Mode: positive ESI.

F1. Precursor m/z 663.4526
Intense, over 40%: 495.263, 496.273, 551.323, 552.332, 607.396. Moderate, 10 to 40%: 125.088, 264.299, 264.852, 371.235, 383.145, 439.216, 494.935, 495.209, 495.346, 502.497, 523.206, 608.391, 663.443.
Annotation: Ion C42H64O4P+, likely [M+H]+ of C42H63O4P; structure open. Much of the strong signal is not assigned to this ion. Retention 9.3 min.

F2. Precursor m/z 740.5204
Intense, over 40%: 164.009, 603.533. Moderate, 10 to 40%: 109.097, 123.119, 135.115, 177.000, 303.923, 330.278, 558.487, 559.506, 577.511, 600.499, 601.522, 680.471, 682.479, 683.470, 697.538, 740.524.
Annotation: Best ion formula, uncertain: C41H75NO8P+. This scan alone may not settle the call. Retention 9.4 min.

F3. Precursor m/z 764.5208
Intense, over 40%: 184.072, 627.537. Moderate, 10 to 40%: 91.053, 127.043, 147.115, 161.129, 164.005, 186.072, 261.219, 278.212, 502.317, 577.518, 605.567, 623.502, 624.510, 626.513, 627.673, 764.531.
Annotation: Best ion formula, uncertain: C43H75NO8P+. Likely class: Glycerophospholipids. Retention 9.5 min.
Fragment ions: 91.053 = C7H7+; 278.212 = C17H28NO2+; 577.518 = C37H69O4+; 624.510 = C37H71NO4P+; 627.537 = C41H71O4+; 764.531 = precursor

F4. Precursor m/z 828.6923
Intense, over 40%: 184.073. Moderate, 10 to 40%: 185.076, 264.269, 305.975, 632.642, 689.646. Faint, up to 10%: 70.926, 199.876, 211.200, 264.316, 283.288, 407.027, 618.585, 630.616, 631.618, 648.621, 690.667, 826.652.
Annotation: Best ion formula, uncertain: C47H95N3O6P+. Retention 9.6 min.
Fragment ions: 264.269 = C18H34N+; 632.642 = C41H82N3O+

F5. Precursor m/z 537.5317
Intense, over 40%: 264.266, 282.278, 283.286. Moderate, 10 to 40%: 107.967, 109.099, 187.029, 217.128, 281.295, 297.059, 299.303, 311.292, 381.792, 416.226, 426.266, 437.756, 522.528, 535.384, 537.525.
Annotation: Best ion formula, uncertain: C34H69N2O2+. This scan alone may not settle the call. Retention 9.7 min.

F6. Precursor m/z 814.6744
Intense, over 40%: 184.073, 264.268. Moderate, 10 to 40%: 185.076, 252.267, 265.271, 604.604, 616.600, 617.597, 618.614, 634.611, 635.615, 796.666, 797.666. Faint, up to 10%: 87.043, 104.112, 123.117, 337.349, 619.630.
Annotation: Precursor loses H2O to 796.666, C6H12O6 to 634.611. Fragments with one fitting formula: 123.117 C9H15+. Retention 9.7 min.

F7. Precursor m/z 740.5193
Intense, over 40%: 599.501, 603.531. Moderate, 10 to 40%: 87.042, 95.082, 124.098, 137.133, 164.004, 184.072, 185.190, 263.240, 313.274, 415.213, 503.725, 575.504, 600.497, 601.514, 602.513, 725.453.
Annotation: Best ion formula, uncertain: C41H75NO8P+. Likely class: Glycerophospholipids. Retention 9.9 min.
Fragment ions: 137.133 = C10H17+; 185.190 = C12H25O+; 313.274 = C19H37O3+; 575.504 = C37H67O4+; 599.501 = C39H67O4+; 600.497 = C38H66NO4+; 602.513 = C38H68NO4+

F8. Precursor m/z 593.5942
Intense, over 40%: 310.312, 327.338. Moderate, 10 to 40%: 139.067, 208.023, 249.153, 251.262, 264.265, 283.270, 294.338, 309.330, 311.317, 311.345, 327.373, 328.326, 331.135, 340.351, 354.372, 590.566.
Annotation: Best ion formula, uncertain: C38H77N2O2+. Retention 10.1 min.

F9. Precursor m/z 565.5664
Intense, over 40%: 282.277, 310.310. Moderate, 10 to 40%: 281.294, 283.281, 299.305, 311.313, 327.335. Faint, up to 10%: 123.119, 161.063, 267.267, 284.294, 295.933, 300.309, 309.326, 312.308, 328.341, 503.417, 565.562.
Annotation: Likely N-[2-(hexadecanoylamino)ethyl]octadecanamide, CCCCCCCCCCCCCCCCCC(=O)NCCNC(=O)CCCCCCCCCCCCCCC or a close isomer (C36H72N2O2, [M+H]+). Likely class: Fatty Acyls. Retention 10.1 min.
Candidates for C36H72N2O2 [M+H]+, with the chance of each: N-[2-(hexadecanoylamino)ethyl]octadecanamide, CCCCCCCCCCCCCCCCCC(=O)NCCNC(=O)CCCCCCCCCCCCCCC (0.75); not listed (0.25)
Fragment ions: 267.267 = C18H35O+; 281.294 = C18H37N2+; 282.277 = C18H36NO+; 284.294 = C18H38NO+; 299.305 = C18H39N2O+; 309.326 = C20H41N2+; 310.310 = C20H40NO+; 327.335 = C20H43N2O+; 565.562 = precursor

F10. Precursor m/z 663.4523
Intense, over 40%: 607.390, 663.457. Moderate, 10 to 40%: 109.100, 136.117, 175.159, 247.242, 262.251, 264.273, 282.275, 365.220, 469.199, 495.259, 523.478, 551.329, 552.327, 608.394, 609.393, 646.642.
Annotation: Composition C42H64O4P+; not identified further. This scan alone may not settle the call. Much of the strong signal is not assigned to this ion. Retention 10.2 min.

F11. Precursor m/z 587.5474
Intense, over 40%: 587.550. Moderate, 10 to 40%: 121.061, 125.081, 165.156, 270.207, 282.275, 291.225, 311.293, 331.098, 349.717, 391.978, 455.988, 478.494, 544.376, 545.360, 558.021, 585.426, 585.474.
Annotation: Composition C36H72N2NaO2+; not identified further. This ion alone may not settle the call. Retention 10.2 min.

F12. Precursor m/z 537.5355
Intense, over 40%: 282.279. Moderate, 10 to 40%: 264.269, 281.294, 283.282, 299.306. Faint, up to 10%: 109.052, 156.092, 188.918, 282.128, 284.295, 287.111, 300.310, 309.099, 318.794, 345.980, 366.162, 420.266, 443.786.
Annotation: Best ion formula, uncertain: C34H69N2O2+. Retention 10.3 min.
Candidates for C34H68N2O2 [M+H]+, with the chance of each: N-[2-(hexadecanoylamino)ethyl]hexadecanamide, CCCCCCCCCCCCCCCC(=O)NCCNC(=O)CCCCCCCCCCCCCCC (0.29); not listed (0.71)
Fragment ions: 264.269 = C18H34N+; 281.294 = C18H37N2+; 282.279 = C18H36NO+; 284.295 = C18H38NO+; 299.306 = C18H39N2O+

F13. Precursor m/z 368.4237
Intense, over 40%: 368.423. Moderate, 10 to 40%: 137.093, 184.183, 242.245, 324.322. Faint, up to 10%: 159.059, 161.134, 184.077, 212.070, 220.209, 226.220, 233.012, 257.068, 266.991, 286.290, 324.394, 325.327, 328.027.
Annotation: Best ion formula, uncertain: C25H54N+. This scan alone may not settle the call. Retention 10.4 min.

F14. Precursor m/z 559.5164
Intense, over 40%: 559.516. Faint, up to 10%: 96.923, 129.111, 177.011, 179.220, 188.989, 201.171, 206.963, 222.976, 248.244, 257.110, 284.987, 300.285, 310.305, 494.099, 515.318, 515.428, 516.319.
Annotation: Best ion formula, uncertain: C34H68N2NaO2+. This ion alone may not settle the call. Retention 10.5 min.

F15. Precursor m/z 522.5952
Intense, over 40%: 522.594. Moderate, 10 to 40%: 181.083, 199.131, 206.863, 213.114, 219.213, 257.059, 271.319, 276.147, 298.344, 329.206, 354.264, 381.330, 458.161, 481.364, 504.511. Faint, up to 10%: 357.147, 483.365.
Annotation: Best ion formula, uncertain: C36H76N+. This scan alone may not settle the call. Much of the strong signal is not assigned to this ion. Retention 10.8 min.

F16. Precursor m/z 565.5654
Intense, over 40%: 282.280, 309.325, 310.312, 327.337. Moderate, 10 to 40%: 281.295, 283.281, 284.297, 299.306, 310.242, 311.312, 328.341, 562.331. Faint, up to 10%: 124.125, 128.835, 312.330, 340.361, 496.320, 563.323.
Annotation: [M+H]+ of C36H72N2O2; a weak lead is N-[2-(hexadecanoylamino)ethyl]octadecanamide, CCCCCCCCCCCCCCCCCC(=O)NCCNC(=O)CCCCCCCCCCCCCCC or something close to it. Retention 10.8 min.
Candidates for C36H72N2O2 [M+H]+, with the chance of each: N-[2-(hexadecanoylamino)ethyl]octadecanamide, CCCCCCCCCCCCCCCCCC(=O)NCCNC(=O)CCCCCCCCCCCCCCC (0.70); not listed (0.30)
Fragment ions: 281.295 = C18H37N2+; 282.280 = C18H36NO+; 284.297 = C18H38NO+; 299.306 = C18H39N2O+; 309.325 = C20H41N2+; 310.312 = C20H40NO+; 327.337 = C20H43N2O+

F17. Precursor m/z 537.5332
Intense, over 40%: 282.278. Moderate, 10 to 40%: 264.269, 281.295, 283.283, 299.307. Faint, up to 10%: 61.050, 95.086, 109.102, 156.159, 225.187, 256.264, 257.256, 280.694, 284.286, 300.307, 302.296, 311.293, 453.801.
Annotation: Ion C34H69N2O2+, likely [M+H]+ of C34H68N2O2; structure open. This scan alone may not settle the call. Retention 11.0 min.
Candidates for C34H68N2O2 [M+H]+, with the chance of each: N-[2-(hexadecanoylamino)ethyl]hexadecanamide, CCCCCCCCCCCCCCCC(=O)NCCNC(=O)CCCCCCCCCCCCCCC (0.27); 2-hexyl-N-[2-(2-hexyldecanoylamino)ethyl]decanamide, CCCCCCCCC(CCCCCC)C(=O)NCCNC(=O)C(CCCCCC)CCCCCCCC (0.03); not listed (0.70)
Fragment ions: 95.086 = C7H11+; 109.102 = C8H13+; 225.187 = C14H25O2+; 256.264 = C16H34NO+; 264.269 = C18H34N+; 281.295 = C18H37N2+; 282.278 = C18H36NO+; 299.307 = C18H39N2O+; 311.293 = C20H39O2+

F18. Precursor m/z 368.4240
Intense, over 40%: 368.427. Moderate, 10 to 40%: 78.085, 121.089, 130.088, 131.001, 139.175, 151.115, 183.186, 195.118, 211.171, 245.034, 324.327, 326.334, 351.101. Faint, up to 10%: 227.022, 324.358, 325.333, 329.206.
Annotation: Best ion formula, uncertain: C25H54N+. This scan alone may not settle the call. Retention 11.0 min.

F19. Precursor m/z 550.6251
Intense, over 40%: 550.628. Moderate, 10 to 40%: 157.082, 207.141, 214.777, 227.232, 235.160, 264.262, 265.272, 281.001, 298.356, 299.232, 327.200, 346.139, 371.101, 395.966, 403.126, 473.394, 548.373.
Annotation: Best ion formula, uncertain: C38H80N+. This scan alone may not settle the call. Much of the strong signal is not assigned to this ion. Retention 11.1 min.

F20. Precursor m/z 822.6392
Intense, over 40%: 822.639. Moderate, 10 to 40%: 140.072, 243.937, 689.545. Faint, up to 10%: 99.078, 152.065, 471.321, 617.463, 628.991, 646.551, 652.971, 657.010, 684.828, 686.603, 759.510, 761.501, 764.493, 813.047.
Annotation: Best ion formula, uncertain: C46H89NNaO9+. This ion alone may not settle the call. Retention 11.9 min.

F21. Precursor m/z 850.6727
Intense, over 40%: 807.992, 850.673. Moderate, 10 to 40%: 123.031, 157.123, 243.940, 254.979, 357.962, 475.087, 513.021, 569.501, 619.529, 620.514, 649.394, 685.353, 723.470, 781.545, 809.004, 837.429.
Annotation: Best ion formula, uncertain: C48H93NNaO9+. This ion alone may not settle the call. Much of the strong signal is not assigned to this ion. Retention 12.3 min.

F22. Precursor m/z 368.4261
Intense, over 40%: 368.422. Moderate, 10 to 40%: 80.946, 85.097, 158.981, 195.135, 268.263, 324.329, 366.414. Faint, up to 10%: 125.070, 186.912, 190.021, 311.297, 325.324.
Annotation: Best ion formula, uncertain: C25H54N+. This scan alone may not settle the call. Retention 12.6 min.

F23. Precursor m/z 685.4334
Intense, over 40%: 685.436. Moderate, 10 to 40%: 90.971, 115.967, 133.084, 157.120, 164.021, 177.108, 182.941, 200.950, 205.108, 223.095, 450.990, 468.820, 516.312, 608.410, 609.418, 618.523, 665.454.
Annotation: Composition C42H63NaO4P+; not identified further. This ion alone may not settle the call. Much of the strong signal is not assigned to this ion. Retention 12.9 min.

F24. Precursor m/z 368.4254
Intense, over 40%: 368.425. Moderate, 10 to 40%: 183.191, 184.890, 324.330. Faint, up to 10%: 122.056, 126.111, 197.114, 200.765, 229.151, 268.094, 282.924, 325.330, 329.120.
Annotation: Best ion formula, uncertain: C25H54N+. This scan alone may not settle the call. Retention 13.1 min.

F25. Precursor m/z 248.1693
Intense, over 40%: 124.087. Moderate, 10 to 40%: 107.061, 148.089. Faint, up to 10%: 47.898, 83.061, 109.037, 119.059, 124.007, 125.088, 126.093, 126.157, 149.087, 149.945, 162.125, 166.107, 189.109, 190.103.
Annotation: Not annotated. Retention 13.2 min.

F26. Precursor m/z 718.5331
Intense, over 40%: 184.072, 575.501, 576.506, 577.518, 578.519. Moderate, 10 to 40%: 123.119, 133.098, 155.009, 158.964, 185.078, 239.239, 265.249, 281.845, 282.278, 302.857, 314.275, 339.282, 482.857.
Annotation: Best ion formula, uncertain: C39H77NO8P+. Retention 13.2 min.
Fragment ions: 239.239 = C16H31O+; 282.278 = C18H36NO+; 575.501 = C37H67O4+; 577.518 = C37H69O4+

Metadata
Acquired on: maXis
This injection: run type: blank
Project: CF Strains ASM Media
MassIVE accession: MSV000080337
